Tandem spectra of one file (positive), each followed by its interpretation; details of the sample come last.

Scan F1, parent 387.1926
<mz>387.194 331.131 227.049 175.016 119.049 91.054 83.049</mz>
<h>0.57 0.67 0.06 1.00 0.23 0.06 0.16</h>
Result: Ion formula probably C19H32O6P+. Confidence 0.66. RT 11.0 min.
Ranked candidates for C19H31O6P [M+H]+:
  CC(C)(C)c1ccc(OP2(=O)OCC(CO)(CO)CO2)c(C(C)(C)C)c1 (in silico): 0.18
  something else: 0.82
Peak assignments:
  387.194 = C19H32O6P+ precursor
  331.131 = C15H24O6P+ (loss of C4H8)
  119.049 = C8H7O+
  91.054 = C7H7+
  83.049 = C5H7O+

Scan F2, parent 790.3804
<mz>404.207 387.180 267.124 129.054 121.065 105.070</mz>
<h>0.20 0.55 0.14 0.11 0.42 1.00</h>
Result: Ion formula probably C44H56NO12+. Another ion of the same compound would help confirm this. Confidence 0.72. RT 10.1 min.
Peak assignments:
  404.207 = C22H30NO6+
  387.180 = C22H27O6+
  267.124 = C17H17NO2+•
  129.054 = C6H9O3+
  121.065 = C8H9O+
  105.070 = C8H9+

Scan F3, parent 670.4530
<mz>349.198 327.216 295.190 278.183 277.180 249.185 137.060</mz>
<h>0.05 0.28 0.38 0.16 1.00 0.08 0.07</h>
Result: Ion formula probably C36H64NO10+. Another ion of the same compound would help confirm this. Confidence 0.68. RT 11.8 min.
Peak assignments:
  327.216 = C18H31O5+
  295.190 = C17H27O4+
  277.180 = C17H25O3+
  249.185 = C16H25O2+
  137.060 = C8H9O2+

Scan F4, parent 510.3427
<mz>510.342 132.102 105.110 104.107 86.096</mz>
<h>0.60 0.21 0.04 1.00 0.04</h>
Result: Likely LDGCC 18:4, CCC=CCC=CCC=CCC=CCCCCC(=O)OCC(O)COC(OCC[N+](C)(C)C)C(=O)[O-] or a close isomer (C28H47NO7, [M+H]+). Class: Fatty Acyls. Confidence 0.78. RT 11.7 min.
Ranked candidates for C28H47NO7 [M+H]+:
  LDGCC 18:4, CCC=CCC=CCC=CCC=CCCCCC(=O)OCC(O)COC(OCC[N+](C)(C)C)C(=O)[O-]: 0.78
  something else: 0.22
Peak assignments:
  510.342 = C28H48NO7+ precursor
  132.102 = C6H14NO2+
  104.107 = C5H14NO+
  86.096 = C5H12N+

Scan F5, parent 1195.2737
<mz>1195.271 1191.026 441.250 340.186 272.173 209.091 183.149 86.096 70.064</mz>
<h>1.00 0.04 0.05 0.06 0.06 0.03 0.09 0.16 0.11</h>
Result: Low-mass fragments fit 86.096 C5H12N+, 70.064 C4H8N+. Commonly read as 86.096 (leucine or isoleucine immonium), 70.064 (proline immonium), though other structures fit. RT 9.8 min.

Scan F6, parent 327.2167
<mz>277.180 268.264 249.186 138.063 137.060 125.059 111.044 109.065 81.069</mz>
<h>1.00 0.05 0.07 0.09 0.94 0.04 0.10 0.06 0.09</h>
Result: Ion formula probably C18H31O5+. Confidence 0.52. RT 11.7 min.
Ranked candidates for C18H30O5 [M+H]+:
  11-(2-methoxy-3,4-dimethyl-5-oxofuran-2-yl)undecanoic acid, COC1(CCCCCCCCCCC(=O)O)OC(=O)C(C)=C1C: 0.23
  COC(=O)CCCCCCCCCCC1(O)OC(=O)C(C)=C1C: 0.06
  something else: 0.71
Peak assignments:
  277.180 = C17H25O3+ (loss of CH6O2)
  137.060 = C8H9O2+ (loss of C10H22O3)
  125.059 = C7H9O2+
  111.044 = C6H7O2+
  109.065 = C7H9O+
  81.069 = C6H9+

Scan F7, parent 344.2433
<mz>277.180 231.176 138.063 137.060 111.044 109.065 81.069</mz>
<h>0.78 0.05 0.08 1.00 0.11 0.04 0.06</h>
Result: C18H34NO5+; most likely C18H30O5 as [M+NH4]+. No structure assigned. This scan alone may not settle the call. Confidence 0.92. RT 11.8 min.
Ranked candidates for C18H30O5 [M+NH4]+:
  11-(2-methoxy-3,4-dimethyl-5-oxofuran-2-yl)undecanoic acid, COC1(CCCCCCCCCCC(=O)O)OC(=O)C(C)=C1C: 0.19
  COC(=O)CCCCCCCCCCC1(O)OC(=O)C(C)=C1C: 0.05
  methyl 13-oxo-13-(2-oxooxolan-3-yl)tridecanoate, COC(=O)CCCCCCCCCCCC(=O)C1CCOC1=O: 0.03
  something else: 0.73
Peak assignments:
  277.180 = C17H25O3+ (loss of CH9NO2)
  137.060 = C8H9O2+
  111.044 = C6H7O2+
  109.065 = C7H9O+
  81.069 = C6H9+

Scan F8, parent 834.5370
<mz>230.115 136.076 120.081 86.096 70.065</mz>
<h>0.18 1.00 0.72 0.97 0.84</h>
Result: Low-mass fragments fit 136.076 C8H10NO+, 120.081 C8H10N+, 86.096 C5H12N+, 70.065 C4H8N+. Commonly read as 136.076 (tyrosine immonium), 120.081 (phenylalanine immonium), 86.096 (leucine or isoleucine immonium), though other structures fit. RT 6.1 min.

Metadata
Organism: Montastraea cavernosa
Mass spectrometer: impact II
Preparation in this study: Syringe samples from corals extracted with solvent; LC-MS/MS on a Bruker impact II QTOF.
Material: coral syringe sample
Project: Broward County SCTLD Diseased, Recovered, Healthy Corals, Cultured Symbiodiniaceae
